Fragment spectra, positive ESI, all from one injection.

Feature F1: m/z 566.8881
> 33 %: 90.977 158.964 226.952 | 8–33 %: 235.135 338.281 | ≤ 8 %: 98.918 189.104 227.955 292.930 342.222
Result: Reads as inorganic or metal-containing ion. RT 1227 s.

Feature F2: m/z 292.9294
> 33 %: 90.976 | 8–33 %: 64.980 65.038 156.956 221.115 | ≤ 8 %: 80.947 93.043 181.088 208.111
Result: Reads as inorganic or metal-containing ion. This scan alone may not settle the call. RT 1227 s.

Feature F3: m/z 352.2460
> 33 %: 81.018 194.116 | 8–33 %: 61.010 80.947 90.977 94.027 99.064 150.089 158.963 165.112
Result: C18H35NNaO4+; most likely C18H35NO4 as [M+Na]+. No structure assigned. This scan alone may not settle the call. RT 1228 s.
Candidates for C18H35NO4 [M+Na]+, with the chance of each: CCCCCCCCC1OOC(CCCCCCCC(N)=O)O1 (in silico), p=0.11; none of these, p=0.89
Fragment ions: 194.116 C9H17NNaO2+; 165.112 C7H17O4+; 150.089 C7H13NNaO+; 94.027 C3H5NNaO+; 81.018 CH5O4+

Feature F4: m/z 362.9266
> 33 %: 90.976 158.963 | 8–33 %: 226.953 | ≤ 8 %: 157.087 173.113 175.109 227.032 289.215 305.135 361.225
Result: Likely salt cluster ion: C5H5O10Na6+. RT 1228 s.

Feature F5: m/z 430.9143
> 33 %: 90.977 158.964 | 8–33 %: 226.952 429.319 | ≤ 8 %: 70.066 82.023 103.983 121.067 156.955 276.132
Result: Likely salt cluster ion: C6H6O12Na7+. RT 1228 s.

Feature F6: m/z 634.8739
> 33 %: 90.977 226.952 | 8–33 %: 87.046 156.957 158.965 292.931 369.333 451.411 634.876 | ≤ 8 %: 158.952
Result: Reads as inorganic or metal-containing ion. RT 1228 s.

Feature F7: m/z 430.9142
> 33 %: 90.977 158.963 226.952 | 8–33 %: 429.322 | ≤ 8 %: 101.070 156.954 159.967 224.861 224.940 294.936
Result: Likely salt cluster ion: C6H6O12Na7+. RT 1229 s.

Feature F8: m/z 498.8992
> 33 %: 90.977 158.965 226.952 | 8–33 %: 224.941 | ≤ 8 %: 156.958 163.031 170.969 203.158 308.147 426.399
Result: Likely salt cluster ion: C7H3O10F6Na6+. RT 1229 s.

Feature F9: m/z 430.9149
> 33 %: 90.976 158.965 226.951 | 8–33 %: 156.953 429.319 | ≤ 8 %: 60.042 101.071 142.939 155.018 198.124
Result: Likely salt cluster ion: C6H6O12Na7+. RT 1230 s.

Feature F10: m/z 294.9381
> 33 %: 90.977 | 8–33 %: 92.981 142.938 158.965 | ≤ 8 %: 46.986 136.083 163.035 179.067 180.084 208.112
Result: Reads as inorganic or metal-containing ion. RT 1231 s.

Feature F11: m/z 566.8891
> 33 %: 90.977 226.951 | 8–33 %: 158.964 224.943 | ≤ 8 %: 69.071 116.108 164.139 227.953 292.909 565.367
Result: Reads as inorganic or metal-containing ion. RT 1231 s.

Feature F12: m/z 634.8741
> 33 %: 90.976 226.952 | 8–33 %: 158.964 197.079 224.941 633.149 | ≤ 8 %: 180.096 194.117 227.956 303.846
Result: Reads as inorganic or metal-containing ion. RT 1232 s.

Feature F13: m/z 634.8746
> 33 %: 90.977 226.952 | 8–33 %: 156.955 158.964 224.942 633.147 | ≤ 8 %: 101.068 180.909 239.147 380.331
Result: Reads as inorganic or metal-containing ion. RT 1234 s.

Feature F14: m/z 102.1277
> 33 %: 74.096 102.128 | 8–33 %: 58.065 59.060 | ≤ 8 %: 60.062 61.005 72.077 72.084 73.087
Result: C6H16N+; most likely C6H15N as [M+H]+. No structure assigned. Class: Organonitrogen compounds. RT 1234 s.
Candidates for C6H15N [M+H]+, with the chance of each: Triethylamine, CCN(CC)CC, p=0.51; hexylamine, CCCCCCN, p=0.03; none of these, p=0.46
Fragment ions: 102.128 precursor; 74.096 C4H12N+ (loss of C2H4); 58.065 C3H8N+ (loss of C3H8)

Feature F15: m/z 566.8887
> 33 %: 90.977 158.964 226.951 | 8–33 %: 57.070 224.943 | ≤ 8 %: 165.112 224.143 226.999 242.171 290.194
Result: Reads as inorganic or metal-containing ion. RT 1234 s.

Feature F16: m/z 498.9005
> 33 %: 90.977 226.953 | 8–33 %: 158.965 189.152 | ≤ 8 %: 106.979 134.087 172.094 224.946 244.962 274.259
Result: Likely salt cluster ion: C7H3O10F6Na6+. RT 1234 s.

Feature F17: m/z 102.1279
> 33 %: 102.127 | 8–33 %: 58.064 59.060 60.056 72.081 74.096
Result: C6H16N+; most likely C6H15N as [M+H]+. No structure assigned. RT 1235 s.

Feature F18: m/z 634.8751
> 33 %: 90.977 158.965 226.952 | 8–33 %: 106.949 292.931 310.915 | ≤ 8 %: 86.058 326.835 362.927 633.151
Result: Reads as inorganic or metal-containing ion. RT 1235 s.

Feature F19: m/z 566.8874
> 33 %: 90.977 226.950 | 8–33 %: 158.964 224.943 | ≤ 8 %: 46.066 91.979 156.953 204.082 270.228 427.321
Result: Reads as inorganic or metal-containing ion. RT 1236 s.

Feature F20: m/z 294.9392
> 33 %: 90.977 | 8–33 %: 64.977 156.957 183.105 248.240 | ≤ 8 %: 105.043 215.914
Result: Reads as inorganic or metal-containing ion. RT 1236 s.

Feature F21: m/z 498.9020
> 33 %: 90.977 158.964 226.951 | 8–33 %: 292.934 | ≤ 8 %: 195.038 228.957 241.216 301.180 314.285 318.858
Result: Likely salt cluster ion: C7H3O10F6Na6+. RT 1237 s.

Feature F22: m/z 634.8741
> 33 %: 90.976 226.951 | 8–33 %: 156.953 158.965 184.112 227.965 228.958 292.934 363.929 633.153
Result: Reads as inorganic or metal-containing ion. RT 1237 s.

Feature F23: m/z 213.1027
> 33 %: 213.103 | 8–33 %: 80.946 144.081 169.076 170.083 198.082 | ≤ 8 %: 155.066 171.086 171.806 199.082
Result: Composition C13H13N2O+; not identified further. This scan alone may not settle the call. RT 1237 s.

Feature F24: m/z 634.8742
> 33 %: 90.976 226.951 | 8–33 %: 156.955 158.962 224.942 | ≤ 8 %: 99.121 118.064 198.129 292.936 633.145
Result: Reads as inorganic or metal-containing ion. RT 1238 s.

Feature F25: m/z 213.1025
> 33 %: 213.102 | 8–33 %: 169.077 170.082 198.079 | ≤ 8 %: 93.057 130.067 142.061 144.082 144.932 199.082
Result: Tentatively Harmine, COc1ccc2c(c1)[nH]c1c(C)nccc12 or a related isomer (C13H12N2O, [M+H]+). This scan alone may not settle the call. RT 1238 s.
Candidates for C13H12N2O [M+H]+, with the chance of each: Harmine, COc1ccc2c(c1)[nH]c1c(C)nccc12, p=0.39; 6-Methoxyharman, COc1ccc2[nH]c3c(C)nccc3c2c1, p=0.09; none of these, p=0.52
Fragment ions: 213.102 precursor; 198.079 C12H10N2O+•; 169.077 C11H9N2+ (loss of C2H4O); 144.082 C10H10N+ (loss of C3H3NO); 93.057 C6H7N+•

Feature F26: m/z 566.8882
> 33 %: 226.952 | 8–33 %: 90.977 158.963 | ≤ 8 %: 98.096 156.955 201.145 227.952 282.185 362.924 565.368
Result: Reads as inorganic or metal-containing ion. RT 1238 s.

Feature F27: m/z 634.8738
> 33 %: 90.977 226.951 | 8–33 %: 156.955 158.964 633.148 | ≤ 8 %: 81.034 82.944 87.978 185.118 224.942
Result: Reads as inorganic or metal-containing ion. RT 1238 s.

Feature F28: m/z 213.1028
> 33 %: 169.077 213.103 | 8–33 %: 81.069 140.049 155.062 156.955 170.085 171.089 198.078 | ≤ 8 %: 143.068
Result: C13H13N2O+; most likely C13H12N2O as [M+H]+. No structure assigned. This scan alone may not settle the call. RT 1238 s.
Candidates for C13H12N2O [M+H]+, with the chance of each: Harmine, COc1ccc2c(c1)[nH]c1c(C)nccc12, p=0.28; 6-Methoxyharman, COc1ccc2[nH]c3c(C)nccc3c2c1, p=0.11; none of these, p=0.61
Fragment ions: 213.103 precursor; 170.085 C11H10N2+•; 169.077 C11H9N2+ (loss of C2H4O); 140.049 C10H6N+ (loss of C3H7NO); 81.069 C6H9+

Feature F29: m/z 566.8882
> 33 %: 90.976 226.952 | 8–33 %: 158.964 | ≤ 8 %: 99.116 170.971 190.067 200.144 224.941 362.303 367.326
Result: Reads as inorganic or metal-containing ion. RT 1239 s.

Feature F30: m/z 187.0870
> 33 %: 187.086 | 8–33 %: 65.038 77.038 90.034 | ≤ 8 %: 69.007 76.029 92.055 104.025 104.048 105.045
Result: Composition C11H11N2O+; not identified further. This scan alone may not settle the call. RT 1239 s.

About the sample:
Sample origin: Pseudomonas aeruginosa
Mass spectrometer: timsTOF Pro
Sample: method: reversed-phase C18 LC-MS, ESI positive, timsTOF Pro; material: bacterial cell pellet; extract: methanol; strain: isolate ZG302383; medium: LB medium; time: grown to OD600 about 2
Title: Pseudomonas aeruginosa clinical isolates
